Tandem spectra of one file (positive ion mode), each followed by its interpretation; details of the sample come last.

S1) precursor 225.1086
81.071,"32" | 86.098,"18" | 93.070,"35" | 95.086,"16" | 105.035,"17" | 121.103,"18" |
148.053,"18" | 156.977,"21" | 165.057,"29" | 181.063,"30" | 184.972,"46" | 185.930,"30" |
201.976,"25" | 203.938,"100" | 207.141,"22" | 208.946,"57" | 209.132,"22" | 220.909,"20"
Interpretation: Fragments with one fitting formula: 81.071 C6H9+. No formula scored well. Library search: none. Eluted at 0.7 min.

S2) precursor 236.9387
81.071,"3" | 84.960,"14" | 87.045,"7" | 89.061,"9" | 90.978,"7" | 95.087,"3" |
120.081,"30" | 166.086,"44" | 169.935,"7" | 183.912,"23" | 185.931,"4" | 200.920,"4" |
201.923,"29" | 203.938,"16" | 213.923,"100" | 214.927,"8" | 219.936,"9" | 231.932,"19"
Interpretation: Likely inorganic or metal-containing ion. Confidence 0.80. Eluted at 0.8 min.

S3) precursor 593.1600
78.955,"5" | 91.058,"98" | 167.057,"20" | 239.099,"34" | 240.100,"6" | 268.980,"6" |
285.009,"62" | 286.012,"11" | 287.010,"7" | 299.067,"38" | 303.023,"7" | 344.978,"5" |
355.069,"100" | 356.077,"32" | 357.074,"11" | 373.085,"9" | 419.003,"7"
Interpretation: Likely siloxane background ion. Confidence 0.95. Eluted at 0.8 min.

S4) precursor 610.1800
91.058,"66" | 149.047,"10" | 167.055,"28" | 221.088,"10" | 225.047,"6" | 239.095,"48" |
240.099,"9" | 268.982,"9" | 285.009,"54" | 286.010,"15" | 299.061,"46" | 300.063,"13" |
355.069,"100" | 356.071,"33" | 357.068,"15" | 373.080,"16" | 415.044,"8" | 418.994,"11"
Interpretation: Likely siloxane background ion. Confidence 0.95. Eluted at 0.9 min.

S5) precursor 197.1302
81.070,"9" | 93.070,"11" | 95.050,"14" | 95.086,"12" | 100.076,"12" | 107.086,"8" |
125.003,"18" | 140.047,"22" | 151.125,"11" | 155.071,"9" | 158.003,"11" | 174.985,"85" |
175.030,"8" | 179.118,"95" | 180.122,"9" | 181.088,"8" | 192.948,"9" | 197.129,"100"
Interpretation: Ion formula probably C10H17N2O2+. Eluted at 0.9 min.

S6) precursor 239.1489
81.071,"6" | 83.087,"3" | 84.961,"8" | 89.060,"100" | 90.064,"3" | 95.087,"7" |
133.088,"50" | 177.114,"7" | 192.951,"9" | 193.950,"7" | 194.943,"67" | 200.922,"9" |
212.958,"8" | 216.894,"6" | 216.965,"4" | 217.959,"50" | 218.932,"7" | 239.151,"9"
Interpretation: Tentatively pentaethylene glycol, OCCOCCOCCOCCOCCO (C10H22O6, [M+H]+). Much of the strong signal is not assigned to this ion. Eluted at 0.9 min.

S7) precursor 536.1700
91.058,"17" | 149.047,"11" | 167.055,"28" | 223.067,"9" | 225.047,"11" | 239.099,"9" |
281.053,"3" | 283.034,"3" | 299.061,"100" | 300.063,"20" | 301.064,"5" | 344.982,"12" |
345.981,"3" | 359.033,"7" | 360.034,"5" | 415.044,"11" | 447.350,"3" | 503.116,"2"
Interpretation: Likely siloxane background ion. Confidence 0.95. Eluted at 1.1 min.

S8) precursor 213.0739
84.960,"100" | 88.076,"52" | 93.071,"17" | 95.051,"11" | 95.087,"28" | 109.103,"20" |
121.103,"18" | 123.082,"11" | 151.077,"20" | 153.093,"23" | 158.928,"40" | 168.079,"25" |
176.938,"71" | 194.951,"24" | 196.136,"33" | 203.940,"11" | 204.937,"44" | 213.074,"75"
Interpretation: Ion formula probably C8H14NaO5+. This spectrum alone may not be enough to confirm it. Much of the strong signal is not assigned to this ion. Eluted at 1.1 min.

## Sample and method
Species named by the depositors: Homo sapiens
MS platform: Q Exactive
Study design: Soil collected beneath the left hip of two human corpses in a forensic decomposition study was sampled at multiple time points after placement. The design follows soil metabolite changes over days of decomposition, including before and after rupture.
Preparation in this study: Soil swab extracts analysed by LC-MS/MS on a Q Exactive; injection blanks and an extraction blank included.
Run details: health: post rupture; setting: pine forest; treatment: corpse decomposition; time: 16 days since placement; material: soil beneath corpse left hip
Study: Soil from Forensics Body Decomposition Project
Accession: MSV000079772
